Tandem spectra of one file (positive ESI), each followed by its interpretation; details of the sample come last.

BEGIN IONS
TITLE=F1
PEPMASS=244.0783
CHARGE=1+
68.0498 5 C4H6N+
70.0291 6 C3H4NO+
70.0654 53 C4H8N+
72.0810 6 C4H10N+
73.0287 5 C3H5O2+
84.0445 10 C4H6NO+
84.0809 35 C5H10N+
86.0601 73 C4H8NO+
100.0757 12 C5H10NO+
101.1073 4
110.0713 4
112.0505 41
114.0662 6
114.0913 10 C6H12NO+
116.0706 19 C5H10NO2+
129.1021 8
130.0500 4
130.0865 4 C6H12NO2+
131.1178 4
132.0654 39 C5H10NO3+
132.0764 12
132.1019 100 C6H14NO2+
143.0188 5
147.0764 6
147.1128 3
153.1022 6
161.0292 4
180.1135 3
181.0970 3
198.1245 4
203.0537 6 C6H12NaO6+
209.0922 4
226.0685 10 C8H13NNaO5+
226.1205 5
227.1022 12
244.0788 80 precursor
END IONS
Ion C8H15NNaO6+, likely [M+Na]+ of C8H15NO6; structure open. This scan alone may not settle the call. (p = 0.89). Elutes at 0.3 min.
Chance of each structure for C8H15NO6 [M+Na]+: N-acetylglucosamine, CC(=O)NC1C(O)OC(CO)C(O)C1O, p=39%; N-Acetyl-D-Mannosamine, CC(=O)NC(C=O)C(O)C(O)C(O)CO, p=6%; CN(C=O)C1C(O)OC(CO)C(O)C1O, p=6%; something else, p=49%

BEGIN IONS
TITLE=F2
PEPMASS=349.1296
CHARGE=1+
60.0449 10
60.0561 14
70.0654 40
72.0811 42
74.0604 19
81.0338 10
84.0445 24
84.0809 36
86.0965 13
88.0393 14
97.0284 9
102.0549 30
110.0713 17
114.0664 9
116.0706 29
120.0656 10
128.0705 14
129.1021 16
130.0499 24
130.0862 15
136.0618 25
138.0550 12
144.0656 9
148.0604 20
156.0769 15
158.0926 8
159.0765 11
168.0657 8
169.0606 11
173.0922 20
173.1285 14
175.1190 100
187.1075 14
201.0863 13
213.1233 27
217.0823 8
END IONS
Fragments with one fitting formula: 169.0606 C7H9N2O3+, 168.0657 C8H10NO3+, 159.0765 C6H11N2O3+, 144.0656 C6H10NO3+, 130.0499 C5H8NO3+, 120.0656 C4H10NO3+, 116.0706 C5H10NO2+, 102.0549 C4H8NO2+, 88.0393 C3H6NO2+, 86.0965 C5H12N+, 84.0809 C5H10N+, 84.0445 C4H6NO+, 81.0338 C5H5O+, 74.0604 C3H8NO+, 72.0811 C4H10N+, 70.0654 C4H8N+, 60.0449 C2H6NO+. Formula candidates: C19H17N4O3+ 0.26. Elutes at 0.4 min.

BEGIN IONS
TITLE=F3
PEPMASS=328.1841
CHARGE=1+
70.0654 100 C4H8N+
72.0811 32 C4H10N+
84.0445 9 C4H6NO+
84.0809 18 C5H10N+
85.0285 13 C4H5O2+
86.0601 31 C4H8NO+
86.0966 10 C5H12N+
88.0395 8 C3H6NO2+
91.0543 8 C7H7+
97.0285 12 C5H5O2+
99.0441 8 C5H7O2+
110.0713 12 C5H8N3+
116.0706 19 C5H10NO2+
120.0808 63 C8H10N+
127.0390 10 C6H7O3+
132.0808 53 C9H10N+
136.0757 8 C8H10NO+
143.0579 8
156.0770 9 C6H10N3O2+
166.0863 52 C9H12NO2+
171.0802 9 C12H11O+
178.0862 36 C10H12NO2+
198.0913 26 C13H12NO+
231.1340 93 C10H19N2O4+
232.1372 11
244.0967 67
245.0998 12
246.1120 11 C14H16NO3+
264.1227 59 C14H18NO4+
265.1260 13
282.1325 12 C14H20NO5+
292.1174 74
293.1205 15
310.1278 97
311.1310 24
328.1871 47 precursor
END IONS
Ion C15H26N3O5+, likely [M+H]+ of C15H25N3O5; structure open. (p = 0.90). Elutes at 0.5 min.
Chance of each structure for C15H25N3O5 [M+H]+: CC(C)C(NC(=O)C1CC(O)CN1C(=O)C1CCCN1)C(=O)O (in silico), p=15%; something else, p=85%

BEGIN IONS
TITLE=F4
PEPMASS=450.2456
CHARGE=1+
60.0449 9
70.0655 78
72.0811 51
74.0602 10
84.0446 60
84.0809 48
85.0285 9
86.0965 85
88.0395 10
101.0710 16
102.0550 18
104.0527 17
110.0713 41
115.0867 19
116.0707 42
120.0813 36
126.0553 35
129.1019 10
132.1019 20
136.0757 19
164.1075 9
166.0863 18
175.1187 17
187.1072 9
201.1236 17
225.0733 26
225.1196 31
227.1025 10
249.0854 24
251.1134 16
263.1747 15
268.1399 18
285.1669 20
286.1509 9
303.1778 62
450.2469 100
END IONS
Fragments with one fitting formula: 164.1075 C10H14NO+, 126.0553 C6H8NO2+, 120.0813 C8H10N+, 116.0707 C5H10NO2+, 115.0867 C5H11N2O+, 102.0550 C4H8NO2+, 101.0710 C4H9N2O+, 88.0395 C3H6NO2+, 86.0965 C5H12N+, 85.0285 C4H5O2+, 84.0809 C5H10N+, 84.0446 C4H6NO+, 74.0602 C3H8NO+, 72.0811 C4H10N+, 70.0655 C4H8N+, 60.0449 C2H6NO+. Elutes at 0.6 min.

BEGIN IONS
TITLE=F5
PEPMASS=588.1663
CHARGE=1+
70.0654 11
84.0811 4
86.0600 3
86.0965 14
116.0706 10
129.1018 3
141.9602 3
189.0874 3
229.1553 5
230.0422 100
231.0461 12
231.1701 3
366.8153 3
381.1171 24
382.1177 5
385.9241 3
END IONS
Fragments with one fitting formula: 116.0706 C5H10NO2+, 86.0965 C5H12N+, 70.0654 C4H8N+. Formula candidates: C23H30N3O15+ 0.12. Elutes at 0.8 min.

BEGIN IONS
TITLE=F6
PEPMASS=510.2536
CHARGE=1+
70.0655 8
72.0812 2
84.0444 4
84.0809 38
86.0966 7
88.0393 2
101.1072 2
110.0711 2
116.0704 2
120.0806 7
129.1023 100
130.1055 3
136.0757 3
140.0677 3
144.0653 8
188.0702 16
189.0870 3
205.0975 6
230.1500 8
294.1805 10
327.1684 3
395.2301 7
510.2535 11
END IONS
Fragments with one fitting formula: 144.0653 C6H10NO3+, 120.0806 C8H10N+, 86.0966 C5H12N+, 84.0809 C5H10N+, 70.0655 C4H8N+. Elutes at 1.0 min.

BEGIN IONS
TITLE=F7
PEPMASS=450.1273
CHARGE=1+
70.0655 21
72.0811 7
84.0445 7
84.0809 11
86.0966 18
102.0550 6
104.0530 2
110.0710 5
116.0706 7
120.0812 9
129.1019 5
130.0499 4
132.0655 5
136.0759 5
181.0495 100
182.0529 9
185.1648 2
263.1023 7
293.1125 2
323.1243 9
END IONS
Fragments with one fitting formula: 120.0812 C8H10N+, 116.0706 C5H10NO2+, 102.0550 C4H8NO2+, 86.0966 C5H12N+, 84.0809 C5H10N+, 84.0445 C4H6NO+, 72.0811 C4H10N+, 70.0655 C4H8N+. Formula candidates: C16H25N3O10P+ 0.17. Elutes at 1.5 min.

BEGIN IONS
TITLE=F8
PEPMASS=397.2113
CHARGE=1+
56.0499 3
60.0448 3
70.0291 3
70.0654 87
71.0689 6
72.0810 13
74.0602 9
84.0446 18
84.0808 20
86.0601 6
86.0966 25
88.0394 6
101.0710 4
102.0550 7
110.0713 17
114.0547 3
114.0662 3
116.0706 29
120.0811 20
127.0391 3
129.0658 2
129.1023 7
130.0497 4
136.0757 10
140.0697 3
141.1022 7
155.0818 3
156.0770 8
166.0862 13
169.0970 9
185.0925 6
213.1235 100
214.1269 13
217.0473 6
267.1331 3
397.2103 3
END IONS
Fragments with one fitting formula: 120.0811 C8H10N+, 116.0706 C5H10NO2+, 102.0550 C4H8NO2+, 88.0394 C3H6NO2+, 86.0966 C5H12N+, 86.0601 C4H8NO+, 84.0808 C5H10N+, 84.0446 C4H6NO+, 74.0602 C3H8NO+, 72.0810 C4H10N+, 70.0654 C4H8N+. Elutes at 1.5 min.

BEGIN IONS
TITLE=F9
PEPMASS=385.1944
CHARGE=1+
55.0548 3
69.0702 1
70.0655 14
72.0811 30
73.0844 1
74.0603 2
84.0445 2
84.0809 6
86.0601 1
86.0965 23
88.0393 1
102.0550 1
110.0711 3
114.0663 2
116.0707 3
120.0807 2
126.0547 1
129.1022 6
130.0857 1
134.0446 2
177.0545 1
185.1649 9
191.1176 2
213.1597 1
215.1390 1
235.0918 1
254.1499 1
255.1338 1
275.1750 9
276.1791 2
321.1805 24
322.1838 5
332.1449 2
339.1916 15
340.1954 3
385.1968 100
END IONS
Fragments with one fitting formula: 120.0807 C8H10N+, 116.0707 C5H10NO2+, 110.0711 C5H8N3+, 86.0965 C5H12N+, 84.0809 C5H10N+, 84.0445 C4H6NO+, 74.0603 C3H8NO+, 72.0811 C4H10N+, 70.0655 C4H8N+, 55.0548 C4H7+. Formula candidates: C18H29N2O7+ 0.29. Elutes at 1.7 min.

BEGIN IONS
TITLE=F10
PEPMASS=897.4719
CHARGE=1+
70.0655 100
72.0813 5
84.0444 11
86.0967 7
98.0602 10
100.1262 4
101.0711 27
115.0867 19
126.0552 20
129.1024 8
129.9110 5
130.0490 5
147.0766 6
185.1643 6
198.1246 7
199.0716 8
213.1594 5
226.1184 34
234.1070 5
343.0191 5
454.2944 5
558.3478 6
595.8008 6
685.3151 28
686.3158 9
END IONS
Fragments with one fitting formula: 147.0766 C5H11N2O3+, 129.1024 C6H13N2O+, 126.0552 C6H8NO2+, 115.0867 C5H11N2O+, 101.0711 C4H9N2O+, 98.0602 C5H8NO+, 86.0967 C5H12N+, 84.0444 C4H6NO+, 70.0655 C4H8N+. Elutes at 1.7 min.

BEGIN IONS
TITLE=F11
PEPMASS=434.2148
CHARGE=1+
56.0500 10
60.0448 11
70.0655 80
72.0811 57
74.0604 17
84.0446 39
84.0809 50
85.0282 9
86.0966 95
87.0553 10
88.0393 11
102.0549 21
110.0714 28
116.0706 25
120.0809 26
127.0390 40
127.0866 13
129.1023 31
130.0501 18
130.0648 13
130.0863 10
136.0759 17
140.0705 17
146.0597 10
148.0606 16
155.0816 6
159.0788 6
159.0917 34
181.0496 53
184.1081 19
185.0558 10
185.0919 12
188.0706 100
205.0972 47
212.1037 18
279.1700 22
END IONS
Fragments with one fitting formula: 159.0917 C10H11N2+, 155.0816 C7H11N2O2+, 136.0759 C8H10NO+, 130.0863 C6H12NO2+, 130.0648 C9H8N+, 130.0501 C5H8NO3+, 129.1023 C6H13N2O+, 120.0809 C8H10N+, 116.0706 C5H10NO2+, 102.0549 C4H8NO2+, 88.0393 C3H6NO2+, 87.0553 C3H7N2O+, 86.0966 C5H12N+, 85.0282 C4H5O2+, 84.0809 C5H10N+, 84.0446 C4H6NO+, 74.0604 C3H8NO+, 72.0811 C4H10N+, 70.0655 C4H8N+, 60.0448 C2H6NO+, 56.0500 C3H6N+. Elutes at 1.8 min.

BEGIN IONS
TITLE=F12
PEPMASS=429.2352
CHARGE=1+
70.0654 49 C4H8N+
72.0810 73 C4H10N+
74.0603 24 C3H8NO+
84.0445 19 C4H6NO+
84.0809 42 C5H10N+
86.0965 100 C5H12N+
87.0554 6 C3H7N2O+
90.0549 8 C3H8NO2+
101.0709 11 C4H9N2O+
102.0549 10 C4H8NO2+
110.0713 14 C5H8N3+
116.0707 41 C5H10NO2+
120.0806 12 C8H10N+
129.1022 31 C6H13N2O+
130.0496 6 C5H8NO3+
130.0862 6 C6H12NO2+
132.1018 6 C6H14NO2+
136.0755 8 C8H10NO+
140.0681 10
143.1178 13 C7H15N2O+
155.1180 6 C8H15N2O+
171.1129 6 C8H15N2O2+
173.0922 15 C7H13N2O3+
173.1283 6 C8H17N2O2+
187.1080 7 C8H15N2O3+
197.0921 23 C9H13N2O3+
201.0871 18 C8H13N2O4+
215.1031 13 C9H15N2O4+
215.1387 6 C10H19N2O3+
221.1291 20 C12H17N2O2+
229.1550 8 C11H21N2O3+
236.0297 7 C9H6N3O5+
242.1495 9 C11H20N3O3+
243.1341 6 C11H19N2O4+
268.1647 7 C13H22N3O3+
296.1608 10 C14H22N3O4+
END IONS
Tentative composition C19H33N4O7+. (p = 0.78). Elutes at 2.0 min.

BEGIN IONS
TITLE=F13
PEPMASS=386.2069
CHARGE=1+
70.0655 37 C4H8N+
72.0811 24 C4H10N+
84.0444 9 C4H6NO+
84.0809 20 C5H10N+
85.0285 9 C4H5O2+
86.0965 100 C5H12N+
87.0998 3
88.0393 3
102.0550 3
107.0491 3
109.0648 5 C7H9O+
110.0714 8 C5H8N3+
114.0663 3
116.0706 95 C5H10NO2+
119.0856 3
120.0810 12 C8H10N+
122.0598 3
127.0391 3
129.1017 9 C6H13N2O+
130.0863 13 C6H12NO2+
132.1018 3
136.0753 5 C8H10NO+
140.0694 6
142.0861 3
143.1177 3
147.0803 3
157.1328 3
161.0955 5 C11H13O+
165.0914 5 C10H13O2+
177.0542 7 C10H9O3+
181.0492 3
188.0689 16 C9H11NNaO2+
227.1391 10 C11H19N2O3+
229.1552 7
239.1359 12 C10H20N2NaO3+
386.2067 36 precursor
END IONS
Ion C19H29N3NaO4+, likely [M+Na]+ of C19H29N3O4; structure open. (p = 0.87). Elutes at 2.3 min.
Chance of each structure for C19H29N3O4 [M+Na]+: Val-Val-Phe, CC(C)C(N)C(=O)NC(C(=O)NC(Cc1ccccc1)C(=O)O)C(C)C, p=48%; something else, p=52%

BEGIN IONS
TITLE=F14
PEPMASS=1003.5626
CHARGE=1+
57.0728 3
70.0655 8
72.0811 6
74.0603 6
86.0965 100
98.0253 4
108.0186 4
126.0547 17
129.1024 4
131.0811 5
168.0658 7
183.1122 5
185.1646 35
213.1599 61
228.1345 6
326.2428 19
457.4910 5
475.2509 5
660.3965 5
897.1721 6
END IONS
Fragments with one fitting formula: 168.0658 C8H10NO3+, 86.0965 C5H12N+, 74.0603 C3H8NO+, 72.0811 C4H10N+, 70.0655 C4H8N+. Elutes at 2.5 min.

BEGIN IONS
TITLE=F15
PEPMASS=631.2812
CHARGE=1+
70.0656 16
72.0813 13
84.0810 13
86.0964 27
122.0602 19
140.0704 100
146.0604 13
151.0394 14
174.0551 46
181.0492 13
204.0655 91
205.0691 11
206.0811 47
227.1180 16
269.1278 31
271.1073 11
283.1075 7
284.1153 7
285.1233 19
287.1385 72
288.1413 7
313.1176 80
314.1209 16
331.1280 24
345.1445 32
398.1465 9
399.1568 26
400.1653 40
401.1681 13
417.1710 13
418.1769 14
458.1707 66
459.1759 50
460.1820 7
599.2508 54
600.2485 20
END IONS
Fragments with one fitting formula: 122.0602 C7H8NO+, 86.0964 C5H12N+, 84.0810 C5H10N+, 72.0813 C4H10N+, 70.0656 C4H8N+. Elutes at 3.4 min.

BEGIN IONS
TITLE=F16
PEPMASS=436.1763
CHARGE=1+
67.0546 11 C5H7+
69.0703 8 C5H9+
70.0655 11 C4H8N+
81.0702 16 C6H9+
84.0808 9 C5H10N+
86.0965 17 C5H12N+
88.0394 7 C3H6NO2+
91.0543 4 C7H7+
93.0698 10 C7H9+
95.0857 17 C7H11+
97.1011 7 C7H13+
99.0804 8 C6H11O+
107.0855 12 C8H11+
109.1011 10 C8H13+
119.0856 4 C9H11+
121.1010 8 C9H13+
122.0270 4 C3H8NO2S+
123.0553 23
123.1166 4 C9H15+
124.0392 72 C6H6NO2+
125.0959 12 C8H13O+
133.1011 7 C10H13+
135.0801 7 C9H11O+
135.1168 4 C10H15+
147.1170 4 C11H15+
149.0227 7 C8H5O3+
167.0704 9 C9H11O3+
186.0193 14
189.1120 4 C9H17O4+
198.0197 8
233.1534 51 C15H21O2+
234.1571 9
260.1378 5
273.1456 56 C15H22NaO3+
274.1490 8
436.1765 100 precursor
END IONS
Ion C20H31NNaO6S+, likely [M+Na]+ of C20H31NO6S; structure open. This ion alone may not settle the call. (p = 0.72). Elutes at 3.4 min.

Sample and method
Organism or sample type: Mus musculus
Mass spectrometer: Q Exactive
Preparation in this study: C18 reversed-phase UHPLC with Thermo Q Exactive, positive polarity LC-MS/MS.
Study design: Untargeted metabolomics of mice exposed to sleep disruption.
Strain: C57BL/6N
Treatment: sleep disruption (group not specified)
Method: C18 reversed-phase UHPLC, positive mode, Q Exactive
Title: ONR MouseStudy
